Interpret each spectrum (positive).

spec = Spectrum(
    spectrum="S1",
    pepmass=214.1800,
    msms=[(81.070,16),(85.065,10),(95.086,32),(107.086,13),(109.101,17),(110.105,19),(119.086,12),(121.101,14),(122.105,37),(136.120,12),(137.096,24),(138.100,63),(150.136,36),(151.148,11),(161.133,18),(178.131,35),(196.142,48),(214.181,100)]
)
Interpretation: Ion formula probably C12H24NO2+. Elutes at 417 s.

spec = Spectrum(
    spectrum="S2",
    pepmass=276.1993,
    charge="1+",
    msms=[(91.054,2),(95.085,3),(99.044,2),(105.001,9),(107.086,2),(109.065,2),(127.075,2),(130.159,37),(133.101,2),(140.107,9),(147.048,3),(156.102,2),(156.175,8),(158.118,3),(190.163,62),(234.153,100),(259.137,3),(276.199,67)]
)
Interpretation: Ion formula probably C14H30NO2S+. Elutes at 431 s.
Assigned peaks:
276.199 precursor
234.153 C11H24NO2S+ (loss of C3H6)
190.163 C10H24NS+ (loss of C4H6O2)
156.175 C10H22N+
140.107 C8H14NO+
130.159 C8H20N+
105.001 C3H5O2S+

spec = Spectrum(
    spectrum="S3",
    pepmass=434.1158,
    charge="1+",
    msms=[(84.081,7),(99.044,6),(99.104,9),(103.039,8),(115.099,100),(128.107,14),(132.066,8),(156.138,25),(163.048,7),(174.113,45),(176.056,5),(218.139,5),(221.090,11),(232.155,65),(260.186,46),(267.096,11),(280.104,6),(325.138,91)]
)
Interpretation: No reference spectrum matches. Formula candidates: C14H28NO10S2+ (score 0.25, explains 100%). Fragments with one fitting formula: 174.113 C8H16NO3+, 156.138 C9H18NO+, 132.066 C5H10NO3+, 128.107 C7H14NO+, 103.039 C4H7O3+, 99.044 C5H7O2+, 84.081 C5H10N+. Elutes at 432 s.

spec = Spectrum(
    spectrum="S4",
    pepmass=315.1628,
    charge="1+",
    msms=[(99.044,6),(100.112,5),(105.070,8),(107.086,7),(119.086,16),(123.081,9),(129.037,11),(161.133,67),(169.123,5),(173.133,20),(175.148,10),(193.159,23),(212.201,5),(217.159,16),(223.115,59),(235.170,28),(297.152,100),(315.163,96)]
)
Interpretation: C16H27O4S+; most likely C16H26O4S as [M+H]+. No structure assigned. Elutes at 438 s.
Assigned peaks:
315.163 precursor
297.152 C16H25O3S+ (loss of H2O)
235.170 C15H23O2+ (loss of CH4O2S)
223.115 C13H19OS+ (loss of C3H8O3)
217.159 C15H21O+ (loss of CH6O3S)
193.159 C13H21O+
175.148 C13H19+
173.133 C13H17+
169.123 C10H17O2+
161.133 C12H17+
129.037 C6H9OS+
123.081 C8H11O+
119.086 C9H11+
107.086 C8H11+
105.070 C8H9+
99.044 C5H7O2+

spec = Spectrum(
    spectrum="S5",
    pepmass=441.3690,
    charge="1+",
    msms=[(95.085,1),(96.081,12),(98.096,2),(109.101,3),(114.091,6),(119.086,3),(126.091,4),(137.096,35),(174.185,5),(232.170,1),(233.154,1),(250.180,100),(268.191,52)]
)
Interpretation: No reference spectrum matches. Formula candidates: C25H49N2O4+ (score 0.64, explains 76%). The first would be C25H48N2O4 as [M+H]+. Under C25H49N2O4+: assigned ions: 268.191 C15H26NO3+, 174.185 C10H24NO+, 137.096 C9H13O+, 114.091 C6H12NO+, 96.081 C6H10N+. Elutes at 454 s.

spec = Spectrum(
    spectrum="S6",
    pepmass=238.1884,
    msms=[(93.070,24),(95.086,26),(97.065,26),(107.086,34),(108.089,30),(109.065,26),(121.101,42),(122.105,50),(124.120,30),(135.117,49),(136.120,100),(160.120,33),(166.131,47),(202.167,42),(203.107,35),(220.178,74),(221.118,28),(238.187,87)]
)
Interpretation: The ion is C15H25O2+. The selected precursor is its M+1 isotope peak. Elutes at 464 s.

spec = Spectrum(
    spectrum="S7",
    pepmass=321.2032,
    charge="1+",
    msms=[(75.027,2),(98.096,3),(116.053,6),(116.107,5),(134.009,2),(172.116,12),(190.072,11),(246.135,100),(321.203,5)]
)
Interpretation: Ion formula probably C17H30NaO4+. Another ion of the same compound would help confirm this. Some main peaks are unassigned, so the spectrum may be mixed. Elutes at 466 s.

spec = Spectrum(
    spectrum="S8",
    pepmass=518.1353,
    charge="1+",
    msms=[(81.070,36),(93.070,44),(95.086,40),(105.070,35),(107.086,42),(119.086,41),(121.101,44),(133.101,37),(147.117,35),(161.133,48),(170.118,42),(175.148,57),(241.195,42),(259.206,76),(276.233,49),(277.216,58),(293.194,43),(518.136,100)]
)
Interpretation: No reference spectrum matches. No formula scored well. Fragments with one fitting formula: 170.118 C9H16NO2+, 161.133 C12H17+, 147.117 C11H15+, 133.101 C10H13+, 119.086 C9H11+, 107.086 C8H11+, 105.070 C8H9+, 95.086 C7H11+, 93.070 C7H9+, 81.070 C6H9+. Elutes at 473 s.

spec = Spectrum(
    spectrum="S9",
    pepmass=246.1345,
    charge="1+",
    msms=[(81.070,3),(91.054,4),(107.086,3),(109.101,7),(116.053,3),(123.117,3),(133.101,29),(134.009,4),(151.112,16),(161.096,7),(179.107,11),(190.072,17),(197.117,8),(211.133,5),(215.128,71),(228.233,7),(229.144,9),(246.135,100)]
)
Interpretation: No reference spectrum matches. No formula scored well. Neutral losses: C4H8 to 190.072. Fragments with one fitting formula: 109.101 C8H13+. Elutes at 483 s.

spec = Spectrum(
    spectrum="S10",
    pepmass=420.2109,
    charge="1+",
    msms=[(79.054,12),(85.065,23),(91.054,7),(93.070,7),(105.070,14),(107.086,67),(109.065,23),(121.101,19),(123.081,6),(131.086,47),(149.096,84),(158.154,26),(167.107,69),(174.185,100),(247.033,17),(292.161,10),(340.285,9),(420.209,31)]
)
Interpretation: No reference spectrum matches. No formula scored well. Fragments with one fitting formula: 174.185 C10H24NO+, 167.107 C10H15O2+, 158.154 C9H20NO+, 149.096 C10H13O+, 131.086 C10H11+, 123.081 C8H11O+, 109.065 C7H9O+, 107.086 C8H11+, 105.070 C8H9+, 93.070 C7H9+, 91.054 C7H7+, 85.065 C5H9O+, 79.054 C6H7+. Elutes at 494 s.

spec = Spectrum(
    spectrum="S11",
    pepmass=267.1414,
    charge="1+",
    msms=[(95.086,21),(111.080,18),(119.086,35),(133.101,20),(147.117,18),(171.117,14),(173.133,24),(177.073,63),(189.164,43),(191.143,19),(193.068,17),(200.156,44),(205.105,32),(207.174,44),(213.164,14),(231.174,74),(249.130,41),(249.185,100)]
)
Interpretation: C15H23O2S+; most likely C15H22O2S as [M+H]+. No structure assigned. A better scan would help confirm this. Elutes at 496 s.
Assigned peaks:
207.174 C14H23O+ (loss of COS)
205.105 C13H17S+ (loss of C2H6O2)
200.156 C15H20+•
193.068 C11H13OS+ (loss of C4H10O)
191.143 C13H19O+ (loss of C2H4OS)
189.164 C14H21+ (loss of CH2O2S)
177.073 C11H13S+ (loss of C4H10O2)
173.133 C13H17+ (loss of C2H6O2S)
171.117 C13H15+ (loss of C2H8O2S)
147.117 C11H15+
133.101 C10H13+
119.086 C9H11+
111.080 C7H11O+
95.086 C7H11+

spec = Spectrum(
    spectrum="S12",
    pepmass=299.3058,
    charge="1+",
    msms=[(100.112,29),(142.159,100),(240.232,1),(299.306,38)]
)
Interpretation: Tentatively N,N-dibutyl-2-(dibutylamino)acetamide, CCCCN(CCCC)CC(=O)N(CCCC)CCCC (C18H38N2O, [M+H]+). Likely class: Carboxylic acids and derivatives. Elutes at 508 s.
Possible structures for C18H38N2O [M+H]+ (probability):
N,N-dibutyl-2-(dibutylamino)acetamide, CCCCN(CCCC)CC(=O)N(CCCC)CCCC, p=54%
something else, p=46%
Assigned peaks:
299.306 precursor
142.159 C9H20N+
100.112 C6H14N+

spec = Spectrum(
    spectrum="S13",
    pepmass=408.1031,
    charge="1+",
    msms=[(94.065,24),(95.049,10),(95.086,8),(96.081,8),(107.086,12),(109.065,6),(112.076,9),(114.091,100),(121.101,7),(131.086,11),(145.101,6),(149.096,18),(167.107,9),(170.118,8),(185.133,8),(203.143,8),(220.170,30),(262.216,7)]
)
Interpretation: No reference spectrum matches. No formula scored well. Fragments with one fitting formula: 170.118 C9H16NO2+, 167.107 C10H15O2+, 149.096 C10H13O+, 145.101 C11H13+, 131.086 C10H11+, 114.091 C6H12NO+, 112.076 C6H10NO+, 109.065 C7H9O+, 107.086 C8H11+, 96.081 C6H10N+, 95.086 C7H11+, 95.049 C6H7O+, 94.065 C6H8N+. Elutes at 517 s.

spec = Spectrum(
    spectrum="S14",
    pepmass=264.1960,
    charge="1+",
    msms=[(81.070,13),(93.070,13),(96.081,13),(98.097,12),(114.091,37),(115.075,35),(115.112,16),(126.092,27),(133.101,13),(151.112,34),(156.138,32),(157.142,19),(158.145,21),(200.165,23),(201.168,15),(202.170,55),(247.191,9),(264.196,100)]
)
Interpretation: The ion is C16H26NO2+. Elutes at 524 s.
Assigned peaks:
264.196 precursor
200.165 C11H22NO2+ (loss of C5H4)
156.138 C9H18NO+
151.112 C10H15O+
133.101 C10H13+
126.092 C7H12NO+
115.112 C7H15O+
115.075 C6H11O2+
114.091 C6H12NO+
98.097 C6H12N+
96.081 C6H10N+
93.070 C7H9+
81.070 C6H9+

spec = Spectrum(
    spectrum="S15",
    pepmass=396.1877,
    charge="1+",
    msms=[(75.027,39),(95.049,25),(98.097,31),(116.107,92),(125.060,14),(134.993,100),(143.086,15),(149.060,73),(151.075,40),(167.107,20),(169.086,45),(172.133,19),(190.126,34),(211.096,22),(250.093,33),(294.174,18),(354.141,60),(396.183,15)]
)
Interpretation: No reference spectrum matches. Formula candidates: C17H34NO5S2+ (score 0.65, explains 100%). The first would be C17H33NO5S2 as [M+H]+. Under C17H34NO5S2+: fragments: 354.141 C14H28NO5S2+, 294.174 C13H28NO4S+, 250.093 C10H20NO2S2+, 211.096 C11H15O4+, 190.126 C9H20NOS+, 172.133 C9H18NO2+, 169.086 C9H13O3+, 167.107 C10H15O2+, 151.075 C9H11O2+, 149.060 C9H9O2+, 143.086 C11H11+, 134.993 C4H7OS2+, 125.060 C7H9O2+, 116.107 C6H14NO+, 98.097 C6H12N+, 95.049 C6H7O+, 75.027 C3H7S+. Neutral losses: C3H6 to 354.141. Elutes at 531 s.

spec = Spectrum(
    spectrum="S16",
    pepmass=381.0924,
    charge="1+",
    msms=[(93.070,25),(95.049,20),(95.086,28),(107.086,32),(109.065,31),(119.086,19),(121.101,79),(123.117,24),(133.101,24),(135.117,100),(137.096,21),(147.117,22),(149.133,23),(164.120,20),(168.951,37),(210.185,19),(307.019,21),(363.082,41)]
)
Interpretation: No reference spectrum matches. Formula candidates: C16H17N2O9+ (score 0.57, explains 86%); C16H22BrN4O2+ (score 0.15, explains 90%). The first would be C16H16N2O9 as [M+H]+. Under C16H17N2O9+: main product ions: 363.082 C16H15N2O8+, 137.096 C9H13O+, 133.101 C10H13+, 119.086 C9H11+, 109.065 C7H9O+, 107.086 C8H11+, 95.086 C7H11+, 95.049 C6H7O+, 93.070 C7H9+. Neutral losses: H2O to 363.082. Elutes at 560 s.

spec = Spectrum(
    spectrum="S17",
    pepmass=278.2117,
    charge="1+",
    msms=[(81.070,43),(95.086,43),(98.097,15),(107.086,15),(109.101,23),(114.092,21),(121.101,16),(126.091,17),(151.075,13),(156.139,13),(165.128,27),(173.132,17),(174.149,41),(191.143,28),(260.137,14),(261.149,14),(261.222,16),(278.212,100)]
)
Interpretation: The ion is C17H28NO2+. A better scan would help confirm this. Elutes at 564 s.
Assigned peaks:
278.212 precursor
191.143 C13H19O+ (loss of C4H9NO)
174.149 C9H20NO2+
173.132 C13H17+
165.128 C11H17O+
156.139 C9H18NO+
151.075 C9H11O2+
109.101 C8H13+
107.086 C8H11+
95.086 C7H11+
81.070 C6H9+

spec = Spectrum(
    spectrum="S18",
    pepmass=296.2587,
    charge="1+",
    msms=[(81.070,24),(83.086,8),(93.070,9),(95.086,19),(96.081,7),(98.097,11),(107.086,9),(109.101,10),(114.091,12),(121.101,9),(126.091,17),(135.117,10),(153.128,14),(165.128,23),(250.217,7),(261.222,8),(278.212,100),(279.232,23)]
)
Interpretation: The ion is C18H34NO2+. Elutes at 575 s.
Assigned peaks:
279.232 C18H31O2+ (loss of NH3)
261.222 C18H29O+ (loss of H2O + NH3)
250.217 C16H28NO+ (loss of C2H6O)
165.128 C11H17O+
153.128 C10H17O+
135.117 C10H15+
109.101 C8H13+
107.086 C8H11+
95.086 C7H11+
93.070 C7H9+
83.086 C6H11+
81.070 C6H9+

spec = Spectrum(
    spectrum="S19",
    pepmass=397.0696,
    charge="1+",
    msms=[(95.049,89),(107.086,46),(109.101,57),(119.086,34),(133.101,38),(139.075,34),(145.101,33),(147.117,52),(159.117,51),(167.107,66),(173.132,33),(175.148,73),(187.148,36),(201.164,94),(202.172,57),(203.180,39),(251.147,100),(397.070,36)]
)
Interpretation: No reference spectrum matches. No formula scored well. Fragments with one fitting formula: 173.132 C13H17+, 167.107 C10H15O2+, 159.117 C12H15+, 147.117 C11H15+, 145.101 C11H13+, 139.075 C8H11O2+, 133.101 C10H13+, 119.086 C9H11+, 109.101 C8H13+, 107.086 C8H11+, 95.049 C6H7O+. Elutes at 585 s.

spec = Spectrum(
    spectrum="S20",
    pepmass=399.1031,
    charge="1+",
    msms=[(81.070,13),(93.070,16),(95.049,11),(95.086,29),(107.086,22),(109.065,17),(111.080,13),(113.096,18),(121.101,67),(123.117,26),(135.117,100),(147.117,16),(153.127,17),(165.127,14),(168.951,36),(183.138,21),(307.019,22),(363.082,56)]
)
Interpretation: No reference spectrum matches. Formula candidates: C16H19N2O10+ (score 0.77, explains 89%). The first would be C16H18N2O10 as [M+H]+. Under C16H19N2O10+: peaks explained: 363.082 C16H15N2O8+, 147.117 C11H15+, 135.117 C10H15+, 123.117 C9H15+, 113.096 C7H13O+, 111.080 C7H11O+, 109.065 C7H9O+, 107.086 C8H11+, 95.086 C7H11+, 95.049 C6H7O+, 93.070 C7H9+, 81.070 C6H9+. Neutral losses: 2 H2O to 363.082. Elutes at 591 s.

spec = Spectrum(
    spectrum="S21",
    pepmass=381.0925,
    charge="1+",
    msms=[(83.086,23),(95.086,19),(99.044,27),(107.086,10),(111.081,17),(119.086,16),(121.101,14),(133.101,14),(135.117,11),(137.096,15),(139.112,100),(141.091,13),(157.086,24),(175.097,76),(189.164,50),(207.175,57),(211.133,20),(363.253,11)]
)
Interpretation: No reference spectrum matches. No formula scored well. Fragments with one fitting formula: 157.086 C8H13O3+, 141.091 C8H13O2+, 139.112 C9H15O+, 137.096 C9H13O+, 135.117 C10H15+, 133.101 C10H13+, 119.086 C9H11+, 111.081 C7H11O+, 107.086 C8H11+, 99.044 C5H7O2+, 95.086 C7H11+, 83.086 C6H11+. Elutes at 593 s.

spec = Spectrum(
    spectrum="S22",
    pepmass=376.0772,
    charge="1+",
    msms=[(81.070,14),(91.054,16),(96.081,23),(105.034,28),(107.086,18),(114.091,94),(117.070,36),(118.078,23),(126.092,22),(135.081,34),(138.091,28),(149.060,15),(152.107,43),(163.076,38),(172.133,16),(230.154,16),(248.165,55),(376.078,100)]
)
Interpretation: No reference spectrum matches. No formula scored well. Fragments with one fitting formula: 172.133 C9H18NO2+, 152.107 C9H14NO+, 138.091 C8H12NO+, 135.081 C9H11O+, 126.092 C7H12NO+, 117.070 C9H9+, 114.091 C6H12NO+, 107.086 C8H11+, 96.081 C6H10N+, 91.054 C7H7+, 81.070 C6H9+. Commonly read as 91.054 (benzyl or tropylium), though other structures fit. Elutes at 599 s.

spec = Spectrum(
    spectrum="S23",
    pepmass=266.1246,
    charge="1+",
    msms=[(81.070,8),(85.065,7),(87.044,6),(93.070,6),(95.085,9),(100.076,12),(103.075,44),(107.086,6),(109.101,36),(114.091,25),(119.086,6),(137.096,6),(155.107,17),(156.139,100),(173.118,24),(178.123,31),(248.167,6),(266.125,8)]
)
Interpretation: Ion formula probably C11H16N5O3+. This spectrum alone may not be enough to confirm it. Elutes at 604 s.

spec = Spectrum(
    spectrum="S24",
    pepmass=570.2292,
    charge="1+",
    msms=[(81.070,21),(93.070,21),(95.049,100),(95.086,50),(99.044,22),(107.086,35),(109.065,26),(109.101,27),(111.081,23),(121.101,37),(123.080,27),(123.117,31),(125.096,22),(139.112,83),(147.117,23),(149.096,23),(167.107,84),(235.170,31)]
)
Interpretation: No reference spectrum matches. Formula candidates: C25H36N3O12+ (score 0.54, explains 100%). The first would be C25H35N3O12 as [M+H]+. Under C25H36N3O12+: assigned ions: 235.170 C15H23O2+, 167.107 C10H15O2+, 149.096 C10H13O+, 147.117 C11H15+, 139.112 C9H15O+, 125.096 C8H13O+, 123.117 C9H15+, 123.080 C8H11O+, 111.081 C7H11O+, 109.101 C8H13+, 109.065 C7H9O+, 107.086 C8H11+, 99.044 C5H7O2+, 95.086 C7H11+, 95.049 C6H7O+, 93.070 C7H9+, 81.070 C6H9+. Elutes at 615 s.

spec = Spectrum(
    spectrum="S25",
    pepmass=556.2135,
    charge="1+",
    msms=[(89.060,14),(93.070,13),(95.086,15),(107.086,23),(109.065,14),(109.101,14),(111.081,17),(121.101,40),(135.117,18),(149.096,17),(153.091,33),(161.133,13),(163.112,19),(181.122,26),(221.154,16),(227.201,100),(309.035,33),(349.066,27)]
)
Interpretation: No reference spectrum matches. Formula candidates: C36H30NO5+ (score 0.11, explains 94%). Fragments with one fitting formula: 163.112 C11H15O+, 161.133 C12H17+, 153.091 C9H13O2+, 149.096 C10H13O+, 135.117 C10H15+, 111.081 C7H11O+, 109.101 C8H13+, 109.065 C7H9O+, 107.086 C8H11+, 95.086 C7H11+, 93.070 C7H9+, 89.060 C4H9O2+. Elutes at 626 s.

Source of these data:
Source given for the study: environmental samples
Mass spectrometer: Q Exactive
Study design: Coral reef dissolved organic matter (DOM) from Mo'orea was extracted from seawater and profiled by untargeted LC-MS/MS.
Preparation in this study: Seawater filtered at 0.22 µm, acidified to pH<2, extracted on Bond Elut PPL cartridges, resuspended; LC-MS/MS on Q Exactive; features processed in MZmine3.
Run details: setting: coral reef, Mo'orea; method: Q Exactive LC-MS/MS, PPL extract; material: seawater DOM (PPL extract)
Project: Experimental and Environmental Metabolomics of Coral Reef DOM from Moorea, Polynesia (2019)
